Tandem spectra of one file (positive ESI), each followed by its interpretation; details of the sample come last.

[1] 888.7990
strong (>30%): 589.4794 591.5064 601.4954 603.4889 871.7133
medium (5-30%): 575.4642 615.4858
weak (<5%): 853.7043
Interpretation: Ion formula C56H106NO6+; adduct and structure open. Retention 27.8 min.

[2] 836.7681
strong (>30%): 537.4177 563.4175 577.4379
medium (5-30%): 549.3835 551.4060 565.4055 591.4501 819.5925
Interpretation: Ion formula C52H102NO6+; adduct and structure open. This scan alone may not settle the call. Much of the strong signal is not assigned to this ion. Retention 27.8 min.

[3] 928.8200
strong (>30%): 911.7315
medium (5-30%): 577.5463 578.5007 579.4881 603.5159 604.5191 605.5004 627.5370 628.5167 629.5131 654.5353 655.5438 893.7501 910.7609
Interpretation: Ion formula C59H108NO6+; adduct and structure open. What was isolated is the M+2 isotope of that ion. Retention 27.9 min.

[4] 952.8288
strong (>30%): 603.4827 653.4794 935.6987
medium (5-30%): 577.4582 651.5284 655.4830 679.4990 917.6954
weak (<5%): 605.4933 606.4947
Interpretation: Ion formula probably C61H110NO6+. This scan alone may not settle the call. Much of the strong signal is not assigned to this ion. Retention 27.9 min.

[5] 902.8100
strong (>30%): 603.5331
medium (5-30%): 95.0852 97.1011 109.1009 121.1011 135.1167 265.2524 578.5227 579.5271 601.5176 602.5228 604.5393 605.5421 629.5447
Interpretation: Ion formula probably C57H106NO6+. Retention 27.9 min.

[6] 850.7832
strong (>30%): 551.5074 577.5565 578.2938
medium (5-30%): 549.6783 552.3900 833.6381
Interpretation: Ion formula probably C53H104NO6+. Retention 28.0 min.

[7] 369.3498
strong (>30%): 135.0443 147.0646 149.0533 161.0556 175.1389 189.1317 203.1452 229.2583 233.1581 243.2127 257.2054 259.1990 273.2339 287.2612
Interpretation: Ion formula probably C27H45+. This scan alone may not settle the call. Much of the strong signal is not assigned to this ion. Retention 28.0 min.

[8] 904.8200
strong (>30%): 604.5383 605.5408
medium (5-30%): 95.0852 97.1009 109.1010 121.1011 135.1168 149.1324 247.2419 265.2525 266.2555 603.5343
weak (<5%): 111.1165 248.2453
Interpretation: Ion formula probably C57H108NO6+. What was isolated is the M+2 isotope of that ion. Retention 28.0 min.

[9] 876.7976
strong (>30%): 577.5038 [C36H67NO4+•] 603.4951
medium (5-30%): 859.6916
weak (<5%): 575.5451 579.5836
Interpretation: Ion formula probably C55H106NO6+. Confidence 0.53. Retention 28.1 min.

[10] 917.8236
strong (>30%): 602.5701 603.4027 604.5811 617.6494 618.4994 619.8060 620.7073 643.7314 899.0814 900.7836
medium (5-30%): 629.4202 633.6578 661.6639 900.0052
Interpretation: Ion formula probably C57H109N2O6+. This scan alone may not settle the call. Retention 28.1 min.

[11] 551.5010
strong (>30%): 239.1645 [C14H23O3+]
medium (5-30%): 123.0063 125.0008 136.9978 151.0487 165.0869 221.2280
weak (<5%): 495.1462
Interpretation: Ion formula C35H67O4+; adduct and structure open. Class: Glycerolipids. This scan alone may not settle the call. Confidence 0.98. Retention 28.1 min.

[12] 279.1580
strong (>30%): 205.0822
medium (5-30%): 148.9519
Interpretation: Ion formula C16H23O4+; adduct and structure open. This scan alone may not settle the call. Much of the strong signal is not assigned to this ion. Retention 28.2 min.

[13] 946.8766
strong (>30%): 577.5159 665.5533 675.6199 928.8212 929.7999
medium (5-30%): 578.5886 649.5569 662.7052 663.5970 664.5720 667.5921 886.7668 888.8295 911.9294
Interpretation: Ion formula probably C60H116NO6+. Retention 28.2 min.

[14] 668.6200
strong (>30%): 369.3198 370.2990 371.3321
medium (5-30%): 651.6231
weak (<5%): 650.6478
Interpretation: Ion formula probably C41H82NO5+. This scan alone may not settle the call. Much of the strong signal is not assigned to this ion. Retention 28.3 min.

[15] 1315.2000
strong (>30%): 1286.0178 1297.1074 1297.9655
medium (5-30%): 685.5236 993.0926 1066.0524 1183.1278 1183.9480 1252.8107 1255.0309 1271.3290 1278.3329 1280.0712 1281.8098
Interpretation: Ion formula C90H156NO4+; adduct and structure open. Another ion of the same compound would help confirm this. Much of the strong signal is not assigned to this ion. Retention 28.3 min.

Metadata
Acquired on: LTQ Velos ETD
Study design: Plasma lipidomics (LC-MS/MS) and metabolomics of patients with undiagnosed diseases and their family members, compared with a reference population of healthy individuals. Runs include blanks and NIST plasma and pooled QC samples across batches.
Run type: pooled QC
Method: LC-MS/MS lipidomics, positive mode
Study: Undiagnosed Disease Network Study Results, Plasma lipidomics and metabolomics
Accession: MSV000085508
